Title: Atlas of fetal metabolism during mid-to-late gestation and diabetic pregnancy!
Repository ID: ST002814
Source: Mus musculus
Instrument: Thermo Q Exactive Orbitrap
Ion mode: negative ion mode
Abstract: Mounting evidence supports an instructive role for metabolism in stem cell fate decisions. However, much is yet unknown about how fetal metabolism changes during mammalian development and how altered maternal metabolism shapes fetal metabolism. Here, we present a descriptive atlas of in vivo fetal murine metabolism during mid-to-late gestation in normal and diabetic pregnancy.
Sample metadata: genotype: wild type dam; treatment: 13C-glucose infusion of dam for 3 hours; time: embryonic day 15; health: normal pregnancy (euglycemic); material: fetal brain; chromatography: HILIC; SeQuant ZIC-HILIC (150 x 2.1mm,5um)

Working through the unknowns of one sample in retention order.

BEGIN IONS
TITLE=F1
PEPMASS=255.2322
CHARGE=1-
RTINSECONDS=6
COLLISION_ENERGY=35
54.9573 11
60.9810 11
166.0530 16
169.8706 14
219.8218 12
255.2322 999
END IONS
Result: Ion formula C16H31O2-; adduct and structure open.

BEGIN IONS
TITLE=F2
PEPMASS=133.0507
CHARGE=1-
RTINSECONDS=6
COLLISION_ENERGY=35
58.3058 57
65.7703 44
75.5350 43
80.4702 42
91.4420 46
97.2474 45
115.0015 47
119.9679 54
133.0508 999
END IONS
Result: Best ion formula, uncertain: C5H9O4-. This scan alone may not settle the call.

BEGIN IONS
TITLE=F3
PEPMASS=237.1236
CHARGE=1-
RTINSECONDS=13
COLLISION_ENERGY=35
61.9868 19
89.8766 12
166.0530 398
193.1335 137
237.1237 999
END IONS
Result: Best ion formula, uncertain: C12H17N2O3-. This scan alone may not settle the call.

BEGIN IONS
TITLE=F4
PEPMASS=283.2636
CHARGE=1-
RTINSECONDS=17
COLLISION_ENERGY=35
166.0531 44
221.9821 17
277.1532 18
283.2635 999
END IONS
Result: Ion formula C18H35O2-; adduct and structure open.

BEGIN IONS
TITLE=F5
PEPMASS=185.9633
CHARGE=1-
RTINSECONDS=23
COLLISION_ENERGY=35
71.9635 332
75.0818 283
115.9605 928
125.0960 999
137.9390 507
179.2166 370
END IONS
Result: Reads as inorganic or metal-containing ion. This scan alone may not settle the call.

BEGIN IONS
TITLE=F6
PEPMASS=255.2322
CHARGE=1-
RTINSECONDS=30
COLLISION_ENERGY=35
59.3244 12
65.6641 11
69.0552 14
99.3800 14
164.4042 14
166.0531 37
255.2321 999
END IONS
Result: Ion formula C16H31O2-; adduct and structure open. This scan alone may not settle the call.

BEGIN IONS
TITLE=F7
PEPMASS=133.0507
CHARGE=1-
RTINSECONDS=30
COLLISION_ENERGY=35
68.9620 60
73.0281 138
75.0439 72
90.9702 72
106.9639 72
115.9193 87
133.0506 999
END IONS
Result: Ion formula C5H9O4-; adduct and structure open. This scan alone may not settle the call.

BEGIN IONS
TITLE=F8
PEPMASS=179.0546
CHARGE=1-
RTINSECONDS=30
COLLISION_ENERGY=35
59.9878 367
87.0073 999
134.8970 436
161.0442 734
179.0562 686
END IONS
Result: Best ion formula, uncertain: C6H11O6-. Another ion of the same compound would help confirm this.

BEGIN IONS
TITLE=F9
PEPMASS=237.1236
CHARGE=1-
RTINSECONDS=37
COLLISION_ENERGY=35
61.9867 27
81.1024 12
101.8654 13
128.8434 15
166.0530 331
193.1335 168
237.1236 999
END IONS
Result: Best ion formula, uncertain: C12H17N2O3-. This scan alone may not settle the call.

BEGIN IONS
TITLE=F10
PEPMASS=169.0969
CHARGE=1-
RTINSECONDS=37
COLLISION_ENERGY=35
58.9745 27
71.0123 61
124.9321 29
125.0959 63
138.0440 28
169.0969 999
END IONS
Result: Ion formula C8H13N2O2-; adduct and structure open. This scan alone may not settle the call.

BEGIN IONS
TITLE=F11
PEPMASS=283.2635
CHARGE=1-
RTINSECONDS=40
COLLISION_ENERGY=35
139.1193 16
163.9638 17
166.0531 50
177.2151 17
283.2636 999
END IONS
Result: Best ion formula, uncertain: C18H35O2-.

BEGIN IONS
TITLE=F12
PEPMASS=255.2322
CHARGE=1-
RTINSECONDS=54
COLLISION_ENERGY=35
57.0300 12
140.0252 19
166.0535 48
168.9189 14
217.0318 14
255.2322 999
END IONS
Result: Best ion formula, uncertain: C16H31O2-.

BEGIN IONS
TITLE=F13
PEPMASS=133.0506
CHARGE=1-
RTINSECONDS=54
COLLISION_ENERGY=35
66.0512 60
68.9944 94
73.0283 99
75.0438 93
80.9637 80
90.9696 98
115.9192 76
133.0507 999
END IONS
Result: Best ion formula, uncertain: C5H9O4-. This scan alone may not settle the call.

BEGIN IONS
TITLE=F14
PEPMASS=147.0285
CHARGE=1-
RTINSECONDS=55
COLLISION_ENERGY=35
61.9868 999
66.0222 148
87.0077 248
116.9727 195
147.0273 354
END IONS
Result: Reads as inorganic or metal-containing ion. The spectrum may be mixed.

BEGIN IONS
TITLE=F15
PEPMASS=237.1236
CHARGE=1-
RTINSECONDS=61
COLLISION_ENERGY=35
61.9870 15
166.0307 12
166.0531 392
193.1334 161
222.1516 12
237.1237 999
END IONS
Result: Best ion formula, uncertain: C12H17N2O3-. This scan alone may not settle the call.

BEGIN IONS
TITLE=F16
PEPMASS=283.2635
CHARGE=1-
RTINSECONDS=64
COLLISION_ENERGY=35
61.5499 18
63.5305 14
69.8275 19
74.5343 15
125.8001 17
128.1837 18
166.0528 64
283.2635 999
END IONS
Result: Ion formula C18H35O2-; adduct and structure open. This scan alone may not settle the call.

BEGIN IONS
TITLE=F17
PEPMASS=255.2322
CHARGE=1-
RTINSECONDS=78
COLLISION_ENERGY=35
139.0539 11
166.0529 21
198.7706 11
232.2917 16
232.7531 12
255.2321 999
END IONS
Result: Best ion formula, uncertain: C16H31O2-.

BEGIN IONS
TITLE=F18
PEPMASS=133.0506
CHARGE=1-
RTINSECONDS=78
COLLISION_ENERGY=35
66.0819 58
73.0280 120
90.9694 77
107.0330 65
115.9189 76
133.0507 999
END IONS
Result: Best ion formula, uncertain: C5H9O4-. This scan alone may not settle the call.

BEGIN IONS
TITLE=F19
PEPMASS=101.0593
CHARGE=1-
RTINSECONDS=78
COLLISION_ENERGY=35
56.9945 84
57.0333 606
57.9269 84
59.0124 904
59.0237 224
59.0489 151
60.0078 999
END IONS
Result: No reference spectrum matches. No formula scored well. Mass differences fit C3H6 to 59.0124. The spectrum may be mixed.

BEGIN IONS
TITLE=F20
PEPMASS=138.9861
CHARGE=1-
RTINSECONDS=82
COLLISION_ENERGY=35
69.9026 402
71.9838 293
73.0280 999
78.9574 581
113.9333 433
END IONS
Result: Reads as inorganic or metal-containing ion. The spectrum may be mixed.

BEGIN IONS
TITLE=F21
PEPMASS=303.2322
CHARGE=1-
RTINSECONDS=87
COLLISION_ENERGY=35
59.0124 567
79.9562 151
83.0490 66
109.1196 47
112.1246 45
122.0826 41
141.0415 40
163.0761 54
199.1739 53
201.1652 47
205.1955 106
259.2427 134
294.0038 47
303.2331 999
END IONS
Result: Ion formula C20H31O2-; adduct and structure open.

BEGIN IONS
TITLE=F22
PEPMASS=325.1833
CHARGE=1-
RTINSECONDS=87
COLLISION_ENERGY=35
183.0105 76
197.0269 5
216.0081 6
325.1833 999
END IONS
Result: Ion formula C18H29O3S-; adduct and structure open. This scan alone may not settle the call.

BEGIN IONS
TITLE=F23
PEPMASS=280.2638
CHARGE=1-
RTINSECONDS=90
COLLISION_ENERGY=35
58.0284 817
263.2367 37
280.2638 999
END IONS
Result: Ion formula C18H34NO-; adduct and structure open.

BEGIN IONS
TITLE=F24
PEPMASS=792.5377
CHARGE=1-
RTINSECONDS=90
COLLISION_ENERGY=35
78.9575 250
124.9994 524
152.9944 103
163.0152 78
179.0101 94
227.2006 148 C14H27O2-
253.2164 903 C16H29O2-
255.2320 999 C16H31O2-
281.2477 125 C18H33O2-
END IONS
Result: Tentatively CCCCCCCCCCCCCCCC(=O)OCC(COP(=O)(O)OCCNC(=O)OCCOC)OC(=O)CCCCCCCCCCCCCCC or a related isomer (C41H80NO11P, [M-H]-).
Candidates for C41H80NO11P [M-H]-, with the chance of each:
CCCCCCCCCCCCCCCC(=O)OCC(COP(=O)(O)OCCNC(=O)OCCOC)OC(=O)CCCCCCCCCCCCCCC: 51%
not listed: 49%

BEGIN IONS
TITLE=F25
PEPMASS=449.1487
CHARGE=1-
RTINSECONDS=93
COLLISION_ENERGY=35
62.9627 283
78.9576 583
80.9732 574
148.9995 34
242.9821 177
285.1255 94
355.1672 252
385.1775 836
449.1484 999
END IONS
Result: Likely formula C19H32O8P2 ([M-H]-, ion C19H31O8P2-).
